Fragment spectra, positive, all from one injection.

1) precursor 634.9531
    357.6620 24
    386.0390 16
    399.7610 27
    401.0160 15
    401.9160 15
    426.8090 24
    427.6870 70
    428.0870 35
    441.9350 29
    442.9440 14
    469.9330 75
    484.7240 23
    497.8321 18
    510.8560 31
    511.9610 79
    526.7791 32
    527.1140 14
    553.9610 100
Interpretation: Likely inorganic or metal-containing ion. Confidence 0.65. Retention time: 30.9 min.

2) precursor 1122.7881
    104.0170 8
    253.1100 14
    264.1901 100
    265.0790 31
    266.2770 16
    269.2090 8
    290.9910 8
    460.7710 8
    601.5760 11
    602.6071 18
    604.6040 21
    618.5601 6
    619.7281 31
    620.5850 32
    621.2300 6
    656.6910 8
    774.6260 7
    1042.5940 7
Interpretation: The ion is C59H112NO18+. This scan alone may not settle the call. Much of the strong signal is not assigned to this ion. Retention time: 31.0 min.

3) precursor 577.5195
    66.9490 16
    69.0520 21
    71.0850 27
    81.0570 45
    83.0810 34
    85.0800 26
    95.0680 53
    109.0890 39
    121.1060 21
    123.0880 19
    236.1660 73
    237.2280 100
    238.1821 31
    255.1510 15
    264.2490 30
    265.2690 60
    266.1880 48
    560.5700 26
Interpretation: Ion formula probably C37H69O4+. This scan alone may not settle the call. Much of the strong signal is not assigned to this ion. Retention time: 31.0 min.

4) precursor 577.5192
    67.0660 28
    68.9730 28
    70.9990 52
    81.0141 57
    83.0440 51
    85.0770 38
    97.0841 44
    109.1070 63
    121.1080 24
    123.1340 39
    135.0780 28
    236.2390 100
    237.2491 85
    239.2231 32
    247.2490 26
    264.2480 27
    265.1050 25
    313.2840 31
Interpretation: Ion formula probably C37H69O4+. This scan alone may not settle the call. Retention time: 30.9 min.

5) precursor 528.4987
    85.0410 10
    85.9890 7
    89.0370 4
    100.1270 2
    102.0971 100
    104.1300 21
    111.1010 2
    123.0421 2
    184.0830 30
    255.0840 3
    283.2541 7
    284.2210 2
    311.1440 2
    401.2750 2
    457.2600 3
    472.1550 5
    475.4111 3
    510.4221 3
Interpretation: Ion formula probably C32H66NO4+. Much of the strong signal is not assigned to this ion. Retention time: 30.9 min.

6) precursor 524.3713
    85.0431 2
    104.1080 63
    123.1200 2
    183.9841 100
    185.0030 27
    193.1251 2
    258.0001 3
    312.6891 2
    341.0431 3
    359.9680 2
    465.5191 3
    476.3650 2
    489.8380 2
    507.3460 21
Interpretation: Ion formula probably C26H55NO7P+. Retention time: 31.0 min.

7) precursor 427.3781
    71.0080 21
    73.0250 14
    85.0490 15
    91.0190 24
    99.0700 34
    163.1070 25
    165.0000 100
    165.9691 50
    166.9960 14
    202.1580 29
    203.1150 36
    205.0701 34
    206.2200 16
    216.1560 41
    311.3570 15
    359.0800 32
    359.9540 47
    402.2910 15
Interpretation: The ion is C26H51O4+. This scan alone may not settle the call. Much of the strong signal is not assigned to this ion. Retention time: 30.9 min.

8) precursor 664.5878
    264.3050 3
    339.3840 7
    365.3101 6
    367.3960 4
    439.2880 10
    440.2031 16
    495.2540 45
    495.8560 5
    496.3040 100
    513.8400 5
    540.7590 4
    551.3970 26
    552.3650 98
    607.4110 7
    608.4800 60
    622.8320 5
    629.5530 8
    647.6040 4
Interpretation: Ion formula probably C41H78NO5+. Much of the strong signal is not assigned to this ion. Retention time: 30.9 min.

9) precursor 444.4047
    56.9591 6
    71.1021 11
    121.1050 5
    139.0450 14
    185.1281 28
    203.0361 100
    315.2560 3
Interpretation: The ion is C26H54NO4+. This scan alone may not settle the call. Retention time: 31.0 min.

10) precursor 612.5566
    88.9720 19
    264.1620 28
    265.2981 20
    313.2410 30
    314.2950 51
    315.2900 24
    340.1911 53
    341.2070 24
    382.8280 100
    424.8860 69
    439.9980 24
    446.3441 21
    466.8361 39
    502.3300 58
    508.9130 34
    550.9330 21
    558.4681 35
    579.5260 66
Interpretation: Ion formula probably C37H74NO5+. Much of the strong signal is not assigned to this ion. Retention time: 31.0 min.

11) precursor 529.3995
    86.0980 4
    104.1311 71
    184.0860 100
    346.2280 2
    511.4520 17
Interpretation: Ion formula probably C32H53N2O4+. This scan alone may not settle the call. Retention time: 31.0 min.

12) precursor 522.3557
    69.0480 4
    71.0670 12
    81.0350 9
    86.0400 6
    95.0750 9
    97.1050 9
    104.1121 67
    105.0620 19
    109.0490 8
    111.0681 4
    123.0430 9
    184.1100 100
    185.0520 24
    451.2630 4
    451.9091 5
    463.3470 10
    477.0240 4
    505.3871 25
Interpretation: Ion formula probably C26H53NO7P+. Retention time: 31.0 min.

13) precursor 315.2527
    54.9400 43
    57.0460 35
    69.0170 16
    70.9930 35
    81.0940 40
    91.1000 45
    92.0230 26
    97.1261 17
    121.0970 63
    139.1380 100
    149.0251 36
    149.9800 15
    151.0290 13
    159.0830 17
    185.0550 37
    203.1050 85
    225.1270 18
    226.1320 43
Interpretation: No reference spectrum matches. Formula: undetermined. Retention time: 30.9 min.

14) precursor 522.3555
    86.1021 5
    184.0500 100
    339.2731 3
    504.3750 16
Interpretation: The ion is C26H53NO7P+. This scan alone may not settle the call. Retention time: 30.9 min.

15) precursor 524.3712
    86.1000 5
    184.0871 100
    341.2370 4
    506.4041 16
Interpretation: Ion formula probably C26H55NO7P+. Confidence 0.85. Retention time: 30.9 min.
Peak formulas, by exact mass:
- 184.0871: C13H12O+•

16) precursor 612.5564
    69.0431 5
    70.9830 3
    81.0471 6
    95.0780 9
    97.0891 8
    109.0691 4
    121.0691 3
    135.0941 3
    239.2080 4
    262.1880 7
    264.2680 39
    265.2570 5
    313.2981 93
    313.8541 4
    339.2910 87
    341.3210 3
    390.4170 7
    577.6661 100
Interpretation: Ion formula probably C37H74NO5+. Retention time: 30.9 min.

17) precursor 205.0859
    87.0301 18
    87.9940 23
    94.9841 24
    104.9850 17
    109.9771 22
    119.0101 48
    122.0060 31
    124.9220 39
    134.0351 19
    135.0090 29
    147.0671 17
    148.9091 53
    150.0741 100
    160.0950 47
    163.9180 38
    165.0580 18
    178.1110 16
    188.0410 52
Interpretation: Ion formula probably C12H13O3+. Much of the strong signal is not assigned to this ion. Retention time: 31.0 min.

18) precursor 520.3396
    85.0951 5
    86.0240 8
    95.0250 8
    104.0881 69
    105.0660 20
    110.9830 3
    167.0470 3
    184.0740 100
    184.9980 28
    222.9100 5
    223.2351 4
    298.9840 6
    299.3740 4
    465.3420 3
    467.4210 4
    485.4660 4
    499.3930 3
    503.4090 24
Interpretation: Ion formula probably C26H51NO7P+. Retention time: 30.9 min.

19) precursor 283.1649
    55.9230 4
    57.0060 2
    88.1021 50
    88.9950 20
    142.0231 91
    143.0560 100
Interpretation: Ion formula probably C14H23N2O4+. This scan alone may not settle the call. Much of the strong signal is not assigned to this ion. Retention time: 30.9 min.

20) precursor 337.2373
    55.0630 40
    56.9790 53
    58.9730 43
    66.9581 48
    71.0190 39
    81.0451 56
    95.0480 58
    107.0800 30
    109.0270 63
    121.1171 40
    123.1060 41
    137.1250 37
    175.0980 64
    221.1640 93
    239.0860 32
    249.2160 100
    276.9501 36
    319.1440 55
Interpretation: Ion formula probably C20H33O4+. Much of the strong signal is not assigned to this ion. Retention time: 31.0 min.

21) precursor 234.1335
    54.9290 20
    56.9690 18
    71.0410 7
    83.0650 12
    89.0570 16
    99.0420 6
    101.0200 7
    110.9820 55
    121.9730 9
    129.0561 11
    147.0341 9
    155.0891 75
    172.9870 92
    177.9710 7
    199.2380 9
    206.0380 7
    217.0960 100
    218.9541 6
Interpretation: Ion formula probably C10H20NO5+. This scan alone may not settle the call. Much of the strong signal is not assigned to this ion. Retention time: 31.0 min.

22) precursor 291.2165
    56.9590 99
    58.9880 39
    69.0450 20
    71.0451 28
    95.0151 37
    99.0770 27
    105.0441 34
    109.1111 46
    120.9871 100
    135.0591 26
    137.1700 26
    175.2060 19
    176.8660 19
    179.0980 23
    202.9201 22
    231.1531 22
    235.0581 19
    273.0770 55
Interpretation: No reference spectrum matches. Formula: undetermined. Retention time: 30.9 min.

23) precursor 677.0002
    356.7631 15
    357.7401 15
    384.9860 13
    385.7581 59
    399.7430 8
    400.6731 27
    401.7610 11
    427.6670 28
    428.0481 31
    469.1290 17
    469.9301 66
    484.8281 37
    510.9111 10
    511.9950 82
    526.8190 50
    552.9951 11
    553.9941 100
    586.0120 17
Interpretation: Likely inorganic or metal-containing ion. This scan alone may not settle the call. Confidence 0.78. Retention time: 31.0 min.

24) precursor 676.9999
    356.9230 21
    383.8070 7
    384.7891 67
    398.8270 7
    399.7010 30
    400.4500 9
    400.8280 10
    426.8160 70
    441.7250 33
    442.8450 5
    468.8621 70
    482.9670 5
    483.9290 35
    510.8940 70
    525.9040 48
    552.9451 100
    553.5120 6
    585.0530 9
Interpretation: Likely inorganic or metal-containing ion. Confidence 0.65. Retention time: 30.9 min.

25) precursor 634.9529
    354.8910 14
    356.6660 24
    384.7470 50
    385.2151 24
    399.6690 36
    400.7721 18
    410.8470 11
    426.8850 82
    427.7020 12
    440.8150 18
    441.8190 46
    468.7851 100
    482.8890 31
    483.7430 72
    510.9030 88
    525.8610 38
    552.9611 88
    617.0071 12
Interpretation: Likely inorganic or metal-containing ion. Confidence 0.65. Retention time: 30.9 min.

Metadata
Species: Homo sapiens
Mass spectrometer: Orbitrap Eclipse
Method: MS/MS in quadrupole linear ion trap
Material: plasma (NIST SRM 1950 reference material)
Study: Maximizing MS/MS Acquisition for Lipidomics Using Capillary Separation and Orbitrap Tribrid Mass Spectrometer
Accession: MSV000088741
